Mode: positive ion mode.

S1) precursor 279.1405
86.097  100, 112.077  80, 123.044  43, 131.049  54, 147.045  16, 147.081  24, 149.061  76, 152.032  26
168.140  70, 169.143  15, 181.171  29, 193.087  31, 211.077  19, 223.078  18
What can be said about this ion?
Neutral losses: C4H8 to 223.078, C5H8 to 211.077. Small ions: 86.097 C5H12N+. Possible markers: 86.097 (leucine or isoleucine immonium). Formula: undetermined. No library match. RT = 259 s

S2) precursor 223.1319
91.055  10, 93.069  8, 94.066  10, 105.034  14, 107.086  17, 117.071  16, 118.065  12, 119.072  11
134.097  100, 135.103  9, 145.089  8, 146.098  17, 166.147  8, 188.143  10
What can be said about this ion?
Small ions: 107.086 C8H11+. Formula: undetermined. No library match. RT = 270 s

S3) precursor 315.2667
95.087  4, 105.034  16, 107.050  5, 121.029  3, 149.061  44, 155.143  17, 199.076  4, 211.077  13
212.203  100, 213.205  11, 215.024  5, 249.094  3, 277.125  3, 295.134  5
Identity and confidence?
The ion is C17H35N2O3+. This scan alone may not settle the call. RT = 271 s

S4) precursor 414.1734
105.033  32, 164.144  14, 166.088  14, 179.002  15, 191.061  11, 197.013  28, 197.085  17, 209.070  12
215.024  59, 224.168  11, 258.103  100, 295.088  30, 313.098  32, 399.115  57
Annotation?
Small ions: 164.144 C11H18N+. Formula: undetermined. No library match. RT = 274 s

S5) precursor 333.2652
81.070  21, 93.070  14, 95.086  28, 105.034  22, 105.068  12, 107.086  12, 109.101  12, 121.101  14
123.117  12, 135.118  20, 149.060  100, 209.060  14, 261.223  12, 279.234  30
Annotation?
Ion formula probably C18H37O5+. Likely class: Fatty Acyls. RT = 292 s.
Assigned peaks: m/z 81.070 C6H9+ | m/z 93.070 C7H9+ | m/z 95.086 C7H11+ | m/z 105.034 C7H5O+ | m/z 105.068 C8H9+ | m/z 107.086 C8H11+ | m/z 109.101 C8H13+ | m/z 121.101 C9H13+ | m/z 123.117 C9H15+ | m/z 135.118 C10H15+ | m/z 261.223 C18H29O+

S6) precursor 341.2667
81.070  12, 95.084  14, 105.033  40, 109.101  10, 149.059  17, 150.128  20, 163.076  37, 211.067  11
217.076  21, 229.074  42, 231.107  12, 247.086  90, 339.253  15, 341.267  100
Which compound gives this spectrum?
Small ions: 150.128 C10H16N+. Formula: undetermined. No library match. RT = 297 s

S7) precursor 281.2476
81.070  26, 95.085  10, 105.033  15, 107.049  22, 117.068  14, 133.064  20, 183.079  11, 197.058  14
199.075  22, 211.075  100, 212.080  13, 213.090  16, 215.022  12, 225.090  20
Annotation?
Ion formula probably C18H33O2+. Another ion of the same compound would help confirm this. Much of the strong signal is not assigned to this ion. RT = 301 s

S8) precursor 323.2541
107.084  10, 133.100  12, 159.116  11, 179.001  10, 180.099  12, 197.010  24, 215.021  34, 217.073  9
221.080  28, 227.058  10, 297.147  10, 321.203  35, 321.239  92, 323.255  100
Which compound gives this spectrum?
The ion is C18H36NaO3+. Another ion of the same compound would help confirm this. RT = 323 s

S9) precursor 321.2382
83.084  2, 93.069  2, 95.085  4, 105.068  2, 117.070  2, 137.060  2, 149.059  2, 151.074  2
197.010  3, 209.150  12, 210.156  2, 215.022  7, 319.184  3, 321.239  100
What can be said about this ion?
The ion is C18H34NaO3+. Another ion of the same compound would help confirm this. RT = 329 s

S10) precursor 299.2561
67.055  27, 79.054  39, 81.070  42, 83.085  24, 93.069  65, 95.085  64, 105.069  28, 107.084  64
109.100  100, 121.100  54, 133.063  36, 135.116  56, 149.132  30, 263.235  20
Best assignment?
Ion formula probably C18H35O3+. RT = 331 s.
Assigned peaks: m/z 67.055 C5H7+ | m/z 79.054 C6H7+ | m/z 81.070 C6H9+ | m/z 83.085 C6H11+ | m/z 93.069 C7H9+ | m/z 95.085 C7H11+ | m/z 105.069 C8H9+ | m/z 107.084 C8H11+ | m/z 109.100 C8H13+ | m/z 121.100 C9H13+ | m/z 135.116 C10H15+ | m/z 149.132 C11H17+ | m/z 263.235 C18H31O+

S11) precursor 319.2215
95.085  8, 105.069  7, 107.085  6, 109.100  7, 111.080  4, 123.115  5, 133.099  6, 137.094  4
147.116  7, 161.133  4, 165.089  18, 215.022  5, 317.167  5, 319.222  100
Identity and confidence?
Formula candidates: C15H31N2O5+, score 0.15. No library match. RT = 342 s

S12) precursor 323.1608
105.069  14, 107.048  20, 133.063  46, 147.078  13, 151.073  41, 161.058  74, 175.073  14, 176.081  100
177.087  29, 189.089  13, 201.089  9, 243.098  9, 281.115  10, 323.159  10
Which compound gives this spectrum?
Formula candidates: C16H23N2O5+, score 0.19. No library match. RT = 351 s

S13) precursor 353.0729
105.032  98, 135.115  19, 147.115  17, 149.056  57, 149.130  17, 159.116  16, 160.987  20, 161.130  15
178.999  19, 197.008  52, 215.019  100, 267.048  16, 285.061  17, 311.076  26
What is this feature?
Formula candidates: C14H17N4O3S2+, score 0.10. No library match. RT = 360 s

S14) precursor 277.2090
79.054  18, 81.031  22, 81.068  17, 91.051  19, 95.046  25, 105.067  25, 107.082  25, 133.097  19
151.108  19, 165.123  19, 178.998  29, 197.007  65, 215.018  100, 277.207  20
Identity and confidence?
Formula: undetermined. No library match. RT = 404 s

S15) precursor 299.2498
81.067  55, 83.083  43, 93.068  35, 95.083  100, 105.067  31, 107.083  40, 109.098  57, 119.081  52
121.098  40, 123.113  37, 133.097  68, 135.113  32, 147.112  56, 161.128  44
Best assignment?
Small ions: 83.083 C6H11+. Formula: undetermined. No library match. RT = 407 s

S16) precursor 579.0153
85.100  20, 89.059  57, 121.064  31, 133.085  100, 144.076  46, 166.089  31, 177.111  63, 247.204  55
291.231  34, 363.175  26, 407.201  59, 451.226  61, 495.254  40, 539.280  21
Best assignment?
Small ions: 89.059 C4H9O2+, 85.100 C6H13+. Possible markers: 89.059 (polyethylene glycol unit). Formula: undetermined. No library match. RT = 411 s

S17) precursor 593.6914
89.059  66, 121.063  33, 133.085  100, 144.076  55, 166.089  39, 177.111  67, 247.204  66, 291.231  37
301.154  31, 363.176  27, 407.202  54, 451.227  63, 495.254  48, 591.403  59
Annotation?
Small ions: 89.059 C4H9O2+. Possible markers: 89.059 (polyethylene glycol unit). Formula: undetermined. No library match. RT = 411 s

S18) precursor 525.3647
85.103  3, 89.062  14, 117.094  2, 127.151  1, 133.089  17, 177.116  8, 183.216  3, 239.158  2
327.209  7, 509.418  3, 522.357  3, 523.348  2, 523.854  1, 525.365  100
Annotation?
Formula: undetermined. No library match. RT = 460 s

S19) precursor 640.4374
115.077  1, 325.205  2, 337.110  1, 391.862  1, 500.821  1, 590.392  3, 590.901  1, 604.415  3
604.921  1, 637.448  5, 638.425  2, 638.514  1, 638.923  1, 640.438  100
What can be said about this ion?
Neutral losses: 2 H2O to 604.415. Small ions: 115.077 C6H11O2+. Formula: undetermined. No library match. RT = 523 s

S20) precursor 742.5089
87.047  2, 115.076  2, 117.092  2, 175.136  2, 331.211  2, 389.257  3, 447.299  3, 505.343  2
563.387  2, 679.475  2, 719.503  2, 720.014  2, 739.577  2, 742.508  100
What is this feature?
Small ions: 117.092 C6H13O2+. Formula: undetermined. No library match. RT = 570 s

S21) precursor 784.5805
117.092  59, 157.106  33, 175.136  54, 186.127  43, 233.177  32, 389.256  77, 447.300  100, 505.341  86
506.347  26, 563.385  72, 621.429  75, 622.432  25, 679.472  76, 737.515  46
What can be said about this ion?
Small ions: 117.092 C6H13O2+. Formula: undetermined. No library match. RT = 576 s

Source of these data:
Source: Homo sapiens
Acquired on: impact
Material: feces
Method: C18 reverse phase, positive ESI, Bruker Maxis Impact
Clinical group: healthy
Extract: methanol-water (1:1)
Data set: SEED Grants - - Fecal
